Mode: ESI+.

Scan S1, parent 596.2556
126.0226, 16 C2H8NO3S+
147.0921, 12
159.1087, 10
171.1164, 10 C13H15+
186.1372, 11
199.1440, 19
225.1668, 12 C14H25S+
227.1428, 18
263.0944, 9 C11H19O5S+
270.1373, 13 C10H24NO5S+
295.2368, 10
319.2496, 9 C18H39S2+
320.2488, 10
328.1632, 9
337.2479, 33 C24H33O+
339.1964, 10
340.1600, 10
352.1660, 10
375.1698, 9
462.2636, 100
463.2682, 25
480.2702, 19
481.2883, 16
498.2856, 62 C26H44NO6S+ (loss of H2O4S)
500.2959, 18
579.3638, 9
593.3614, 11
594.3271, 10
Annotation: C26H46NO10S2+; most likely C26H45NO10S2 as [M+H]+. No structure assigned. It comes off at 4.9 min.
Chance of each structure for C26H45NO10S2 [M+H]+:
21% 3-Sulfocholyltaurine, CC(CCC(=O)NCCS(=O)(=O)O)C1CCC2C3C(O)CC4CC(OS(=O)(=O)O)CCC4(C)C3CC(O)C12C
8% CC(CCC(=O)NCCS(=O)(=O)O)C1CCC2C3C(OS(=O)(=O)O)CC4CC(O)CCC4(C)C3CC(O)C12C
6% CC(CCC(=O)NCCS(=O)(=O)O)C1CCC2C3C(OS(=O)(=O)O)C(O)C4CC(O)CCC4(C)C3CCC12C
65% something else

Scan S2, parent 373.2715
95.0492, 8 C6H7O+
105.0596, 11
121.0978, 8
132.0988, 8
134.9899, 10
135.0454, 8
145.0988, 14 C11H13+
147.1162, 19 C11H15+
159.1191, 8
166.0940, 9
173.1313, 20 C13H17+
198.1434, 8
228.1842, 8
231.1377, 8 C15H19O2+
239.1740, 25
242.9852, 8
243.1828, 8
259.1754, 9
310.6893, 9
335.2425, 10
353.2636, 8
354.1609, 11
355.2219, 12
355.2597, 100 C24H35O2+ (loss of H2O)
358.1272, 10
358.3006, 8
371.2499, 16
373.2696, 49 C24H37O3+ (precursor)
Annotation: Ion formula probably C24H37O3+. It comes off at 4.7 min.

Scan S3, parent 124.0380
80.0482, 5 C5H6N+ (loss of CO2)
96.0426, 4 C5H6NO+ (loss of CO)
124.0381, 100 C6H6NO2+ (precursor)
Annotation: Likely nicotinic acid, O=C(O)c1cccnc1 (C6H5NO2, [M+H]+). A better scan would help confirm this. It comes off at 4.9 min.
Chance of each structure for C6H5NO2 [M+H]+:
72% nicotinic acid, O=C(O)c1cccnc1
28% something else

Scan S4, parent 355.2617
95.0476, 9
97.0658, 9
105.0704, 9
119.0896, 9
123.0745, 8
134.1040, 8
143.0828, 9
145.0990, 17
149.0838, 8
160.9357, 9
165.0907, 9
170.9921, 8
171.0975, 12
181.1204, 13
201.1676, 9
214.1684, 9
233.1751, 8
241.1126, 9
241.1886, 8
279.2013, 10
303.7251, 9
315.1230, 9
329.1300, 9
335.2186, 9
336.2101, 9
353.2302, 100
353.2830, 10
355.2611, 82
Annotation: Ion formula C24H35O2+; adduct and structure open. A better scan would help confirm this. It comes off at 4.9 min.

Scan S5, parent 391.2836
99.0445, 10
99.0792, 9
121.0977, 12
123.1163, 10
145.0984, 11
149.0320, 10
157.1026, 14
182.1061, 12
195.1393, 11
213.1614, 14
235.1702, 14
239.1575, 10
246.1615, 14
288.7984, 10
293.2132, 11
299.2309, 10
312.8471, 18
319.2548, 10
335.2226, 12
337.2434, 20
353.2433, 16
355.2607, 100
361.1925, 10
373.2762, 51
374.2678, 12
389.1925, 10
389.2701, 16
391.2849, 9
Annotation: Ion formula C24H39O4+; adduct and structure open. It comes off at 4.9 min.

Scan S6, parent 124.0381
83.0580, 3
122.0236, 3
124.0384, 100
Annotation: Ion formula probably C6H6NO2+. A better scan would help confirm this. It comes off at 4.9 min.

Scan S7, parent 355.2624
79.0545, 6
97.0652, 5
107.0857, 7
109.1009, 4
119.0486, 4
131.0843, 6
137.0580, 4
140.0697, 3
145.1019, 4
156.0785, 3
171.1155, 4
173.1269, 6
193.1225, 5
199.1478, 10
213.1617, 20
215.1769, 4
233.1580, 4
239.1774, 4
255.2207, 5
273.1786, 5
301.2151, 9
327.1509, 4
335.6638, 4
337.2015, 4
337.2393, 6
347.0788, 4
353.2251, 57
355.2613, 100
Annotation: Ion formula C24H35O2+; adduct and structure open. A better scan would help confirm this. It comes off at 4.9 min.

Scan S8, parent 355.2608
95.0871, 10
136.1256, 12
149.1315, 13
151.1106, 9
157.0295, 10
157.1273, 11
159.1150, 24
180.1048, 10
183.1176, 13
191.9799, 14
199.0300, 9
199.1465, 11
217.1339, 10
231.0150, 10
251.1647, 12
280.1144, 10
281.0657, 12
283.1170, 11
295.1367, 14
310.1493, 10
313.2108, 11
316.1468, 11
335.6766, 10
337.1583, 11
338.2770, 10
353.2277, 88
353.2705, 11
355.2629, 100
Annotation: Ion formula C24H35O2+; adduct and structure open. A better scan would help confirm this. Some main peaks are unassigned, so the spectrum may be mixed. It comes off at 4.9 min.

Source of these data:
Organism or sample type: Mus musculus
MS platform: maXis
Preparation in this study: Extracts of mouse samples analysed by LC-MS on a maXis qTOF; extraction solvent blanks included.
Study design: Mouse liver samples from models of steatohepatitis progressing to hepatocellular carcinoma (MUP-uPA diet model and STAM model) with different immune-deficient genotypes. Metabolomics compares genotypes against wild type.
Genotype: wild type
Model: MUP-uPA
Title: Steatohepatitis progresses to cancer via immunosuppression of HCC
Tags: HCC, NAFLD, NASH
Repository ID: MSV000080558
